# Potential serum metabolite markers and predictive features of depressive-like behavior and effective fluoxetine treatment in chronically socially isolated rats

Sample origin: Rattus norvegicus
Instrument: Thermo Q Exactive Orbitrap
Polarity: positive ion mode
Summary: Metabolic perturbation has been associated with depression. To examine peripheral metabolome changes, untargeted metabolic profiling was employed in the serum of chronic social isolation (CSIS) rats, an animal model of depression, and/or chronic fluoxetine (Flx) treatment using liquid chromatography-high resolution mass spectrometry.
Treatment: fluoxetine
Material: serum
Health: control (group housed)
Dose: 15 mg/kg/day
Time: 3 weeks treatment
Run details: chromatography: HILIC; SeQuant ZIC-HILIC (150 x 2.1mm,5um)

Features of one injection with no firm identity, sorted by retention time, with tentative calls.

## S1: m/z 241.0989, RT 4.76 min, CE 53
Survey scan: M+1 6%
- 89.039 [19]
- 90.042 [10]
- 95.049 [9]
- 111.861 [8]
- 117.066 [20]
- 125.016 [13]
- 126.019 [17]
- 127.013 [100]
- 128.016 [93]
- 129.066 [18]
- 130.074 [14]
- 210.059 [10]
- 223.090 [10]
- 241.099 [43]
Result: Losses from the precursor: H2O to 223.090.

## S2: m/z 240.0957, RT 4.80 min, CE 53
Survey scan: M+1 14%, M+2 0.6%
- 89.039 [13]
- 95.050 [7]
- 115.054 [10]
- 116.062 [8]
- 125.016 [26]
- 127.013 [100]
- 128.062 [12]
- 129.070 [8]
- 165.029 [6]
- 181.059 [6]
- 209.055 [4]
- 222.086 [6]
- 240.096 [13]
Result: The ion is C13H17ClNO+. What was isolated is the M+2 isotope of that ion.

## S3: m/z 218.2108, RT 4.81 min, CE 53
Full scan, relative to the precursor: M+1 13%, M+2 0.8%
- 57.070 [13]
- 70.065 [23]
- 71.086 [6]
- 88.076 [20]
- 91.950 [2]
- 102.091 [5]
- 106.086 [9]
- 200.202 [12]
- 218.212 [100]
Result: Tentatively 2-[2-hydroxyethyl(octyl)amino]ethanol, CCCCCCCCN(CCO)CCO (C12H27NO2, [M+H]+).
Peaks: m/z 218.212 precursor | m/z 200.202 C12H26NO+ loss of H2O | m/z 106.086 C4H12NO2+ loss of C8H16 | m/z 102.091 C5H12NO+ loss of C7H16O | m/z 88.076 C4H10NO+ loss of C8H18O | m/z 71.086 C5H11+ loss of C7H17NO2 | m/z 70.065 C4H8N+ loss of C8H20O2 | m/z 57.070 C4H9+ loss of C8H19NO2
Chance of each structure: 2-[2-hydroxyethyl(octyl)amino]ethanol, CCCCCCCCN(CCO)CCO as [M+H]+ 0.60 | Dodecanoic acid, CCCCCCCCCCCC(=O)O as [M+NH4]+ 0.07 | not listed 0.33

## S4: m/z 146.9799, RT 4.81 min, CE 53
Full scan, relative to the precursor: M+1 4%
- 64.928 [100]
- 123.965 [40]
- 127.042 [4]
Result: Likely inorganic or metal-containing ion. A better scan would help confirm this.

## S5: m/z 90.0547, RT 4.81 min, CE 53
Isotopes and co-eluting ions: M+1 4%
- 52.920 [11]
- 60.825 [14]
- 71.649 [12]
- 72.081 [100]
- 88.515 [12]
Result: The ion is C3H8NO2+. A better scan would help confirm this. Much of the strong signal is not assigned to this ion.

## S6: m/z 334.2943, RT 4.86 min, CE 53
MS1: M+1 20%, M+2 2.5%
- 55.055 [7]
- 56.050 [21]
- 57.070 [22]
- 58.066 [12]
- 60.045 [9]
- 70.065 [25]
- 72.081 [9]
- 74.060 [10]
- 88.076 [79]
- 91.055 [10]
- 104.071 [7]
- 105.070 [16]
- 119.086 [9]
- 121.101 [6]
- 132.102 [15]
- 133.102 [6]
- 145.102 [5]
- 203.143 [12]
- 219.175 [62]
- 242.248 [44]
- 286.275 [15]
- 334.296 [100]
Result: Candidate ion formulas, none certain: C18H40NO4+ (83% of fragment height). Assuming C18H40NO4+: fragments: 286.275 C17H36NO2+, 242.248 C15H32NO+, 145.102 C11H13+, 133.102 C10H13+, 121.101 C9H13+, 119.086 C9H11+, 105.070 C8H9+, 91.055 C7H7+, 57.070 C4H9+, 55.055 C4H7+.

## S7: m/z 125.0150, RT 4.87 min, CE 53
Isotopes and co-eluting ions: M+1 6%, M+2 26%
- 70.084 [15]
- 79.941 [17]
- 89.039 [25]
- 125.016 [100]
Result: Best ion formula, uncertain: C7H6Cl+. A better scan would help confirm this.

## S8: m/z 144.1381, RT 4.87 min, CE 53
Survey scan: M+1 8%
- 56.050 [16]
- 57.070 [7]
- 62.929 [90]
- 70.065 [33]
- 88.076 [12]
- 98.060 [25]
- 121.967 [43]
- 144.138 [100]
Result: C8H18NO+; most likely C8H17NO as [M+H]+. No structure assigned.

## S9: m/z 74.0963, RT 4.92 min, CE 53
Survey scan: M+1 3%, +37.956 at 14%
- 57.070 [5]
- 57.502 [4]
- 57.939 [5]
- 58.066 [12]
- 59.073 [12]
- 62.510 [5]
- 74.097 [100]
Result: C4H12N+; most likely C4H11N as [M+H]+. No structure assigned.
Peaks: m/z 74.097 precursor | m/z 58.066 C3H8N+ loss of CH4 | m/z 57.070 C4H9+ loss of NH3
Chance of each structure: Sec-Butylamine, CCC(C)N as [M+H]+ 0.30 | N-Butylamine, CCCCN as [M+H]+ 0.15 | Isobutylamine, CC(C)CN as [M+H]+ 0.12 | Tetramethylammonium, C[N+](C)(C)C as [M]+ 0.08 | Diethylamine, CCNCC as [M+H]+ 0.05 | not listed 0.30

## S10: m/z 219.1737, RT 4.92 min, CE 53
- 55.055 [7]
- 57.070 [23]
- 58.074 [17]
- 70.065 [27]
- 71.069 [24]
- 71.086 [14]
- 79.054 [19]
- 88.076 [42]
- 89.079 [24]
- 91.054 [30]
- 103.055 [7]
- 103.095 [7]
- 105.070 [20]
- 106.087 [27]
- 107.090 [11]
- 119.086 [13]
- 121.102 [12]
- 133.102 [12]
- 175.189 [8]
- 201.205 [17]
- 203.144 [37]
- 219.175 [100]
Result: Unknown. The spectrum may be mixed.

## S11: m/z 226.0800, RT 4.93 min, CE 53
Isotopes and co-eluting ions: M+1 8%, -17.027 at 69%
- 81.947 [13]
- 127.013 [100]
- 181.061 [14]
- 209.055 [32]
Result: Best ion formula, uncertain: C12H15ClNO+. What was isolated is the M+2 isotope of that ion.

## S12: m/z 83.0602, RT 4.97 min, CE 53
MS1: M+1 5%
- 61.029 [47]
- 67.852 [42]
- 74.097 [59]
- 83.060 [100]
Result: C4H7N2+; most likely C4H6N2 as [M+H]+. No structure assigned. Much of the strong signal is not assigned to this ion.

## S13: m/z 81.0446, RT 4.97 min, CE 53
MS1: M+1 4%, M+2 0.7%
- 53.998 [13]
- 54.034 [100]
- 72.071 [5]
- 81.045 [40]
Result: C4H5N2+; most likely C4H4N2 as [M+H]+. No structure assigned.
Peaks: m/z 81.045 precursor | m/z 54.034 C3H4N+ loss of HCN
Chance of each structure for C4H4N2 [M+H]+: Pyrimidine, c1cncnc1 0.30 | Pyrazine, c1cnccn1 0.28 | Pyridazine, c1ccnnc1 0.09 | not listed 0.33

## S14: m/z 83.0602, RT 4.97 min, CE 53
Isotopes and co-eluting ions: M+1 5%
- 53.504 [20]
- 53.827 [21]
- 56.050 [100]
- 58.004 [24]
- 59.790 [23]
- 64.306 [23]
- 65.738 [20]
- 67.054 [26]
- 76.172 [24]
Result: C4H7N2+; most likely C4H6N2 as [M+H]+. No structure assigned. Much of the strong signal is not assigned to this ion.

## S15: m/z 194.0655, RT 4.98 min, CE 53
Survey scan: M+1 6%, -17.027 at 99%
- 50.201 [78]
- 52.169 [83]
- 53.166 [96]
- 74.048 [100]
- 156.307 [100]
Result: The ion is C6H12NO6+. Another ion of the same compound would help confirm this. Much of the strong signal is not assigned to this ion.
